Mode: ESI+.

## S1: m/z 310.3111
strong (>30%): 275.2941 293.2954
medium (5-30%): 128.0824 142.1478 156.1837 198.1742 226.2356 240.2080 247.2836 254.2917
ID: Best ion formula, uncertain: C20H40NO+. A better scan would help confirm this. Much of the strong signal is not assigned to this ion. It comes off at 12.0 min.

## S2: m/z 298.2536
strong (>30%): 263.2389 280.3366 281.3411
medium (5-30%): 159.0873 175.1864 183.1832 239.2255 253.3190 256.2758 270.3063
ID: Best ion formula, uncertain: C21H32N+. A better scan would help confirm this. Much of the strong signal is not assigned to this ion. It comes off at 12.1 min.

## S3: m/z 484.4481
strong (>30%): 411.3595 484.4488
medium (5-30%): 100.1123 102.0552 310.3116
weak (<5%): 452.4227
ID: Precursor loses CH4O to 452.4227. Tentative formulas, best first: C28H58N3O3+ (100% of fragment height). Top candidate: [M+H]+ of C28H57N3O3. Under C28H58N3O3+: assigned ions: 452.4227 C27H54N3O2+, 411.3595 C24H47N2O3+, 310.3116 C20H40NO+, 102.0552 C4H8NO2+, 100.1123 C6H14N+. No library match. It comes off at 12.1 min.

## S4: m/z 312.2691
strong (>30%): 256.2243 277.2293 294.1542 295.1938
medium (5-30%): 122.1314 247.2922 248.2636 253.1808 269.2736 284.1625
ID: Formula: undetermined. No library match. It comes off at 12.2 min.

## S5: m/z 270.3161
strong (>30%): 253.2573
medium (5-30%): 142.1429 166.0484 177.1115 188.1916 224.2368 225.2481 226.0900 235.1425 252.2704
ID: Best ion formula, uncertain: C18H40N+. Much of the strong signal is not assigned to this ion. It comes off at 12.2 min.

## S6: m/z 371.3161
strong (>30%): 111.0443 [C6H7O2+] 129.0549 [C6H9O3+]
medium (5-30%): 101.0599 [C5H9O2+] 147.0656 [C6H11O4+]
ID: Likely Di(2-ethylhexyl) adipate, CCCCC(CC)COC(=O)CCCCC(=O)OCC(CC)CCCC (C22H42O4, [M+H]+). Class: Fatty Acyls. It comes off at 12.2 min.
Possible structures for C22H42O4 [M+H]+ (probability): Di(2-ethylhexyl) adipate, CCCCC(CC)COC(=O)CCCCC(=O)OCC(CC)CCCC: 0.76; Dioctyl adipate, CCCCCCCCOC(=O)CCCCC(=O)OCCCCCCCC: 0.07; other: 0.17

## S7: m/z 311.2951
strong (>30%): 311.2965 [C20H39O2+ (precursor)]
weak (<5%): 95.0860 [C7H11+] 97.1015 [C7H13+]
ID: Ion C20H39O2+, likely [M+H]+ of C20H38O2; structure open. A better scan would help confirm this. It comes off at 12.2 min.

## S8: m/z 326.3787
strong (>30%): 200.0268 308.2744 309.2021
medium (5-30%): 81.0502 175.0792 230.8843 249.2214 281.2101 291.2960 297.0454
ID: Best ion formula, uncertain: C22H48N+. Much of the strong signal is not assigned to this ion. It comes off at 12.2 min.

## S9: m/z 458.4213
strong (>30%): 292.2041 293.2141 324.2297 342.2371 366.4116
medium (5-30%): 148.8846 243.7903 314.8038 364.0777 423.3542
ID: Best ion formula, uncertain: C27H56NO4+. A better scan would help confirm this. It comes off at 12.3 min.

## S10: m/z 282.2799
strong (>30%): 282.2799 [C18H36NO+ (precursor)]
medium (5-30%): 95.0856 [C7H11+] 97.1013 [C7H13+] 111.1169 [C8H15+] 114.0915 [C6H12NO+] 128.1073 [C7H14NO+] 135.1171 [C10H15+] 149.1328 [C11H17+] 247.2427 [C18H31+ (H2O + NH3 lost)] 265.2535 [C18H33O+ (NH3 lost)]
ID: Tentatively the lipid FA 18:1 amide (C18H35NO, [M+H]+). It comes off at 12.3 min.

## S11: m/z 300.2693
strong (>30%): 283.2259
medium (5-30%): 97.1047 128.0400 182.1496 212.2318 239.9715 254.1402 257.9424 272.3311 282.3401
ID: Best ion formula, uncertain: C21H34N+. A better scan would help confirm this. Much of the strong signal is not assigned to this ion. It comes off at 12.3 min.

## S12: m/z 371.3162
strong (>30%): 111.0442 [C6H7O2+] 129.0548 [C6H9O3+]
medium (5-30%): 101.0598 [C5H9O2+] 147.0656 [C6H11O4+] 371.3166 [C22H43O4+ (precursor)]
ID: Likely Di(2-ethylhexyl) adipate, CCCCC(CC)COC(=O)CCCCC(=O)OCC(CC)CCCC (C22H42O4, [M+H]+). It comes off at 12.3 min.
Possible structures for C22H42O4 [M+H]+ (probability): Di(2-ethylhexyl) adipate, CCCCC(CC)COC(=O)CCCCC(=O)OCC(CC)CCCC: 0.76; Dioctyl adipate, CCCCCCCCOC(=O)CCCCC(=O)OCCCCCCCC: 0.07; other: 0.17

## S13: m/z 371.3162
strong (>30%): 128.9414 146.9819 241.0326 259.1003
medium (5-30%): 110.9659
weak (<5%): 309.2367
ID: Ion formula C22H43O4+; adduct and structure open. A better scan would help confirm this. Much of the strong signal is not assigned to this ion. It comes off at 12.3 min.

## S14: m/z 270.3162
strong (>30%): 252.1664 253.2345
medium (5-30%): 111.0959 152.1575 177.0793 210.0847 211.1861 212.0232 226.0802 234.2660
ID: Best ion formula, uncertain: C18H40N+. Much of the strong signal is not assigned to this ion. It comes off at 12.3 min.

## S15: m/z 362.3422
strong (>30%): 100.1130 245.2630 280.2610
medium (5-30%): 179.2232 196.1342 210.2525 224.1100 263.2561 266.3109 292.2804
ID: Ion C24H44NO+, likely [M+H]+ of C24H43NO; structure open. It comes off at 12.4 min.

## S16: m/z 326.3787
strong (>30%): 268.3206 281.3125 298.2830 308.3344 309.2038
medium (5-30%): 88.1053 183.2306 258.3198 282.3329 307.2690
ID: Best ion formula, uncertain: C22H48N+. Much of the strong signal is not assigned to this ion. It comes off at 12.4 min.

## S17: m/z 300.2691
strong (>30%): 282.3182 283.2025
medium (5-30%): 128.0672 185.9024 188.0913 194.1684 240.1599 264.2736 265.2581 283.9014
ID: Best ion formula, uncertain: C21H34N+. A better scan would help confirm this. Much of the strong signal is not assigned to this ion. It comes off at 12.5 min.

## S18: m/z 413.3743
strong (>30%): 115.0869 [C5H11N2O+]
medium (5-30%): 130.0866 [C6H12NO2+] 147.1133 [C6H15N2O2+] 310.3116 [C20H40NO+]
weak (<5%): 413.3733 [C24H49N2O3+ (precursor)]
ID: Likely Ornithine-C19:0, CCCCCCCCCCCCCCCCCCC(=O)NC(CCCN)C(=O)O or a close isomer (C24H48N2O3, [M+H]+). It comes off at 12.5 min.
Possible structures for C24H48N2O3 [M+H]+ (probability): Ornithine-C19:0, CCCCCCCCCCCCCCCCCCC(=O)NC(CCCN)C(=O)O: 0.12; other: 0.88

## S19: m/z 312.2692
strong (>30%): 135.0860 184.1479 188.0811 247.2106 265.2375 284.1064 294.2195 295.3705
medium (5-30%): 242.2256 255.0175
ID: Formula: undetermined. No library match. It comes off at 12.6 min.

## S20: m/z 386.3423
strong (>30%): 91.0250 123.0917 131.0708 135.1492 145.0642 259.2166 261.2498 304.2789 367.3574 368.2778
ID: Low-mass fragments fit 131.0708 C6H11O3+, 123.0917 C7H11N2+. Formula: undetermined. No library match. It comes off at 12.6 min.

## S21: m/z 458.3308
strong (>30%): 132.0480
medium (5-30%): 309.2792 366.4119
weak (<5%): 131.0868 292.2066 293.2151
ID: Tentative formulas, best first: C25H48NO4S+ (64% of fragment height). Top candidate: [M+H]+ of C25H47NO4S. Under C25H48NO4S+: peaks explained: 309.2792 C20H37O2+, 132.0480 C5H10NOS+. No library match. It comes off at 12.6 min.

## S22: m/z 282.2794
strong (>30%): 282.2799 [C18H36NO+ (precursor)]
medium (5-30%): 95.0857 [C7H11+] 97.1013 [C7H13+] 111.1171 [C8H15+] 114.0917 [C6H12NO+] 128.1072 [C7H14NO+] 135.1173 [C10H15+] 149.1330 [C11H17+] 247.2429 [C18H31+ (H2O + NH3 lost)] 265.2534 [C18H33O+ (NH3 lost)]
ID: Tentatively the lipid FA 18:1 amide (C18H35NO, [M+H]+). It comes off at 12.6 min.

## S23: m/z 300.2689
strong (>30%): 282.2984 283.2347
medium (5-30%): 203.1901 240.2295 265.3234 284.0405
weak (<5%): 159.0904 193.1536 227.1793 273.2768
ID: Best ion formula, uncertain: C21H34N+. A better scan would help confirm this. Much of the strong signal is not assigned to this ion. It comes off at 12.6 min.

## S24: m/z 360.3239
strong (>30%): 360.3252 [C22H43NNaO+ (precursor)]
weak (<5%): 268.3015 [C18H38N+ (C4H5NaO lost)] 278.1878
ID: Best ion formula, uncertain: C22H43NNaO+. This ion alone may not settle the call. It comes off at 12.8 min.

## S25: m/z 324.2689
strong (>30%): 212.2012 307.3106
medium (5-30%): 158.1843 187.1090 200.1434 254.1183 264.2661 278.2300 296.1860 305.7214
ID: Best ion formula, uncertain: C23H34N+. A better scan would help confirm this. Much of the strong signal is not assigned to this ion. It comes off at 12.8 min.

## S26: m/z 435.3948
strong (>30%): 152.1438 [C10H18N+] 166.1598 [C11H20N+] 180.1751 [C12H22N+] 194.1911 [C13H24N+] 208.2067 [C14H26N+] 264.2692 [C18H34N+] 310.3111 [C20H40NO+] 353.3174 [C21H41N2O2+ (C6H10 lost)]
medium (5-30%): 138.1280 [C9H16N+] 265.2527 [C18H33O+]
ID: Best ion formula, uncertain: C27H51N2O2+. It comes off at 12.8 min.

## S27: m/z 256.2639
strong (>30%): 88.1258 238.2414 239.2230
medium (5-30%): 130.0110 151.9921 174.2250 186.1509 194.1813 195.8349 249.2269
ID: Best ion formula, uncertain: C16H34NO+. A better scan would help confirm this. Much of the strong signal is not assigned to this ion. It comes off at 12.9 min.

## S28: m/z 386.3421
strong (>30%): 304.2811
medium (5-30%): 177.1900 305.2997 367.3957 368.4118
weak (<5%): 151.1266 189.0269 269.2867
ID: Best ion formula, uncertain: C26H44NO+. A better scan would help confirm this. Much of the strong signal is not assigned to this ion. It comes off at 12.9 min.

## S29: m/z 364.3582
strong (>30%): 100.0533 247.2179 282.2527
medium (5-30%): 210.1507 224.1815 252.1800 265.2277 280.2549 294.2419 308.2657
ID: Best ion formula, uncertain: C24H46NO+. A better scan would help confirm this. Much of the strong signal is not assigned to this ion. It comes off at 13.0 min.

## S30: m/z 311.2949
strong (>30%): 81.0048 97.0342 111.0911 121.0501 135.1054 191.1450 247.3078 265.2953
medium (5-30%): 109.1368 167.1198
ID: Best ion formula, uncertain: C20H39O2+. Much of the strong signal is not assigned to this ion. It comes off at 13.0 min.

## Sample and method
Sample origin: Homo sapiens
Mass spectrometer: LTQ Orbitrap Velos
This injection: material: cells; treatment: SARS-CoV-2 infection (USA-WA1/2020); strain: HEK293T-ACE2
Title: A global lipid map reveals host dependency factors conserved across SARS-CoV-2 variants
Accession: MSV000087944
